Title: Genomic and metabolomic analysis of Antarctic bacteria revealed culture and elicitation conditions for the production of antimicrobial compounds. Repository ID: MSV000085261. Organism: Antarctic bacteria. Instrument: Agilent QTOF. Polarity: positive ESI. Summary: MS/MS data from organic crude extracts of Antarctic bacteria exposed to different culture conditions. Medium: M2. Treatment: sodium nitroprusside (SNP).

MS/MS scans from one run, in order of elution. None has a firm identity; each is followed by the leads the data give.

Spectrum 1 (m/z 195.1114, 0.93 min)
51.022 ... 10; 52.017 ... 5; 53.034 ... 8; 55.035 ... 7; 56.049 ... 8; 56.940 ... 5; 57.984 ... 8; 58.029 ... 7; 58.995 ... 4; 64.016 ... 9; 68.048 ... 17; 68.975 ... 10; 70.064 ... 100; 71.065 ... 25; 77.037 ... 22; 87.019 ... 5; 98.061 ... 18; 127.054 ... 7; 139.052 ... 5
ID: Fragment formulas: 77.037 C6H5+, 70.064 C4H8N+. C10H15N2O2+; most likely C10H14N2O2 as [M+H]+. No structure assigned. Estimated probability 0.72.
Chance of each structure for C10H14N2O2 [M+H]+: O=C1C2CCCN2C(=O)C2CCCN12 38%; not listed 62%

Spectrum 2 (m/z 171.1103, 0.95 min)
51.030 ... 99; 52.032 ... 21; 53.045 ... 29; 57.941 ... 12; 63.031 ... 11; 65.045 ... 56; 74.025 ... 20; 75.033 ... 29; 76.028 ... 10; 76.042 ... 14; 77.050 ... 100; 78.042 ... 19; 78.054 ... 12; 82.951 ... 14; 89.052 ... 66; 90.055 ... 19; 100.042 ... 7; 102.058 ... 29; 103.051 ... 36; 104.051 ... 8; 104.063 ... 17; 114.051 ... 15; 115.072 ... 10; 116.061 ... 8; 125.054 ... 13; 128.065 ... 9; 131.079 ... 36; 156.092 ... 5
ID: Ion formula probably C8H15N2O2+. This scan alone may not settle the call. Some main peaks are unassigned, so the spectrum may be mixed.

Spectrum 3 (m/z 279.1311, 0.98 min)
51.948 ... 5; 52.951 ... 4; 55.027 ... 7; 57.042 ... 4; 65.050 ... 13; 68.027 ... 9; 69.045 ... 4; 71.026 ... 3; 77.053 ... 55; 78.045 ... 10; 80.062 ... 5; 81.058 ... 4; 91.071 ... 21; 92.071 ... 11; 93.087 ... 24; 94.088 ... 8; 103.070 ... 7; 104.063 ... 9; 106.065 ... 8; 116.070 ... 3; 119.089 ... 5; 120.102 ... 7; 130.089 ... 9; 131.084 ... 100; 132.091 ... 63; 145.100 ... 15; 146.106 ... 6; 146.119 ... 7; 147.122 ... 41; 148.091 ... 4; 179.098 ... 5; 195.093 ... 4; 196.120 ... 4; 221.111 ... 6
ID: Composition C14H19N2O4+; not identified further. This scan alone may not settle the call. Some main peaks are unassigned, so the spectrum may be mixed.

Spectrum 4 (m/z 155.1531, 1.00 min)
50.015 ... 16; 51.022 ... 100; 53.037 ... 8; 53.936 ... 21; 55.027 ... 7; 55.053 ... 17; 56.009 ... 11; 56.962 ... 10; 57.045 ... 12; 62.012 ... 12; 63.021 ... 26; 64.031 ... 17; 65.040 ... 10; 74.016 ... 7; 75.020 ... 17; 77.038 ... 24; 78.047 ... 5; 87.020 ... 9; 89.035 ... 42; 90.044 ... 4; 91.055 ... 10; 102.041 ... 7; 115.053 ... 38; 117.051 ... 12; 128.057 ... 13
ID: Composition C9H19N2+; not identified further. This scan alone may not settle the call. Some main peaks are unassigned, so the spectrum may be mixed.

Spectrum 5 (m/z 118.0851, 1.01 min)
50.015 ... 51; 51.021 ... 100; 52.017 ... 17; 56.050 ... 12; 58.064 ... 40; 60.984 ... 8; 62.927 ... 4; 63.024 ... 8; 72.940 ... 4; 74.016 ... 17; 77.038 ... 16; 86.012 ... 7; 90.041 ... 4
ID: Fragments: 58.064 C3H8N+, 56.050 C3H6N+, 52.017 C3H2N+, 51.021 C4H3+. Ion formula probably C5H12NO2+. Estimated probability 0.67.

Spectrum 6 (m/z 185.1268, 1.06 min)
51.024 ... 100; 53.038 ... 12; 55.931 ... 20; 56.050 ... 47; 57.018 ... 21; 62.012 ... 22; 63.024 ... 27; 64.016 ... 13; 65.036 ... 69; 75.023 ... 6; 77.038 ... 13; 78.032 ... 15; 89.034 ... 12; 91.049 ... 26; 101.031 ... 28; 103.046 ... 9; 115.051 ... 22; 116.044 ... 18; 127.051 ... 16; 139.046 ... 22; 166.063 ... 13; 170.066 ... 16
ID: C9H17N2O2+; most likely C9H16N2O2 as [M+H]+. No structure assigned. This scan alone may not settle the call. Estimated probability 0.72.

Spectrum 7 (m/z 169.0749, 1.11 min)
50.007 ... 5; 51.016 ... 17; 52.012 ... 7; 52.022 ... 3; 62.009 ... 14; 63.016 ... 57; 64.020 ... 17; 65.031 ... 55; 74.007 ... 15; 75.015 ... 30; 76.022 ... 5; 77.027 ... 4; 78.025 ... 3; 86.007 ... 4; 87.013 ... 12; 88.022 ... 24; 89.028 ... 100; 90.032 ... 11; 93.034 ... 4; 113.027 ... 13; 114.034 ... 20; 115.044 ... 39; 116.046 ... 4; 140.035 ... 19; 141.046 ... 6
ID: Composition C11H9N2+; not identified further. This scan alone may not settle the call. Some main peaks are unassigned, so the spectrum may be mixed.

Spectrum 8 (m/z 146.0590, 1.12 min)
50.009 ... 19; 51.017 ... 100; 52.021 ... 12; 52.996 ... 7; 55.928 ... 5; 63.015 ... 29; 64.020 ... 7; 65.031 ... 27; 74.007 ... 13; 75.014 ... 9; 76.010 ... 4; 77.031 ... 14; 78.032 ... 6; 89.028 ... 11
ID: Composition C9H8NO+; not identified further. Some main peaks are unassigned, so the spectrum may be mixed.

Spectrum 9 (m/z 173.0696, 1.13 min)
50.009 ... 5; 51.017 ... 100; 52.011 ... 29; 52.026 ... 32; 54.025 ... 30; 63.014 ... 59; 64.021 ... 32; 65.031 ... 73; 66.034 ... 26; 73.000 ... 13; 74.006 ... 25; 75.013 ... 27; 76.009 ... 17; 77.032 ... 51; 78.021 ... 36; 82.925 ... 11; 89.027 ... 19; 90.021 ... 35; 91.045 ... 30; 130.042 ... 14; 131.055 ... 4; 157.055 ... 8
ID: Composition C10H9N2O+; not identified further. This scan alone may not settle the call. Some main peaks are unassigned, so the spectrum may be mixed.

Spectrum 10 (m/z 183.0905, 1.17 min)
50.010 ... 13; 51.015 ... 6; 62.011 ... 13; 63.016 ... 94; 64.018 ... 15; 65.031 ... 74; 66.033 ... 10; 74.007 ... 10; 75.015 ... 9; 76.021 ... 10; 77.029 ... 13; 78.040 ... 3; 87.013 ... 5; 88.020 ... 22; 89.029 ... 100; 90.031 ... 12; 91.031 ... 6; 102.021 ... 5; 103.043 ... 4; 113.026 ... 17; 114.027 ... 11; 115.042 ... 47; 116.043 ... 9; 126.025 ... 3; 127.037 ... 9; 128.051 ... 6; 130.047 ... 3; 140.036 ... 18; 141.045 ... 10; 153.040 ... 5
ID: Ion formula probably C12H11N2+. This scan alone may not settle the call. Some main peaks are unassigned, so the spectrum may be mixed.

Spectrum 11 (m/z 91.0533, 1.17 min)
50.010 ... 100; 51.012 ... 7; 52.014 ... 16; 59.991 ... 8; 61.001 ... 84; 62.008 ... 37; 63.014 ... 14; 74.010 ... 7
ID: Ion formula probably C7H7+. This scan alone may not settle the call. Some main peaks are unassigned, so the spectrum may be mixed.

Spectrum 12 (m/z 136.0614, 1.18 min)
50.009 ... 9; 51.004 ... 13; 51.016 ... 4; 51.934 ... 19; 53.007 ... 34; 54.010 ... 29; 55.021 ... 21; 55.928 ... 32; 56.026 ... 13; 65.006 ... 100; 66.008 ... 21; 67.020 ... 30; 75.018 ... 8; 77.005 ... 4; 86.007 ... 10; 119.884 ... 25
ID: Ion formula probably C5H6N5+. This scan alone may not settle the call. Some main peaks are unassigned, so the spectrum may be mixed.

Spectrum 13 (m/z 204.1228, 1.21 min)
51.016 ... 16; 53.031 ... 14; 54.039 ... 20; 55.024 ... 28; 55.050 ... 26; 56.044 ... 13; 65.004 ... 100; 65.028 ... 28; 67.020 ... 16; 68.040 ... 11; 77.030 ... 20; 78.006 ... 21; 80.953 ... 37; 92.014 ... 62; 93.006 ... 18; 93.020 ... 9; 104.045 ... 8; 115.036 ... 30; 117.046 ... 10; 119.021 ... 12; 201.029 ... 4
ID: Ion formula probably C10H14N5+. This scan alone may not settle the call. Some main peaks are unassigned, so the spectrum may be mixed.

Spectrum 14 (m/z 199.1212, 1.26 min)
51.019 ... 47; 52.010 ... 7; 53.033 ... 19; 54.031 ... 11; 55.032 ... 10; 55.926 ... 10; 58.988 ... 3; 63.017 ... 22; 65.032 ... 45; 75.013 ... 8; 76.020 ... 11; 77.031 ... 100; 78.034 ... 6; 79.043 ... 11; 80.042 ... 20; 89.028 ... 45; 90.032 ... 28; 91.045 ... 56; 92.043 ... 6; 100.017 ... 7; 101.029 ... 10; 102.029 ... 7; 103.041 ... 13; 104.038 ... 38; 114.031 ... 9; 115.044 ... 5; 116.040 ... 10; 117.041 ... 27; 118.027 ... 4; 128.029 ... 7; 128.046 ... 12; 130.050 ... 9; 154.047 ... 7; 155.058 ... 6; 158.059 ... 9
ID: Composition C13H15N2+; not identified further. This scan alone may not settle the call. Some main peaks are unassigned, so the spectrum may be mixed.

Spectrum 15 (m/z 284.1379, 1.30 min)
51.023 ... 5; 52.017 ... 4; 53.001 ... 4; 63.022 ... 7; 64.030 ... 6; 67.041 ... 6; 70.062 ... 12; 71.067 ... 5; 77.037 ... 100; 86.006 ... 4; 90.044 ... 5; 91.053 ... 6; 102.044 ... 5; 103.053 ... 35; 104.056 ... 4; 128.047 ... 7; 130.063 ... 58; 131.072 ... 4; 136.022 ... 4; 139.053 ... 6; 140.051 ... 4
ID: Fragments: 128.047 C9H6N+, 103.053 C8H7+, 77.037 C6H5+. Likely cyclo(L-Trp-L-Pro), O=C1NC(Cc2c[nH]c3ccccc23)C(=O)N2CCCC12 or a close isomer (C16H17N3O2, [M+H]+). Estimated probability 0.79.
Chance of each structure for C16H17N3O2 [M+H]+: cyclo(L-Trp-L-Pro), O=C1NC(Cc2c[nH]c3ccccc23)C(=O)N2CCCC12 79%; not listed 21%

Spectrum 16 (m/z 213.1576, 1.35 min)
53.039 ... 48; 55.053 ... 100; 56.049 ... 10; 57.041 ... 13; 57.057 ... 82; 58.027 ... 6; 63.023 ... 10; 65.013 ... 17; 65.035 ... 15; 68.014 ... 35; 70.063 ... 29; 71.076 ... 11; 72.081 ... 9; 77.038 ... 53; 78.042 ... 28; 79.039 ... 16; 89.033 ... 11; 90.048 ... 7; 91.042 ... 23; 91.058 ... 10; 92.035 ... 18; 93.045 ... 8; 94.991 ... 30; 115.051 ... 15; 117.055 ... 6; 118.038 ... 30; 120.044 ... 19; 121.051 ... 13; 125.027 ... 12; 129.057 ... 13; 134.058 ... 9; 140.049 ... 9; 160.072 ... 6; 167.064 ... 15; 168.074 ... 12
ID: Composition C11H21N2O2+; not identified further. This scan alone may not settle the call. Estimated probability 0.97.
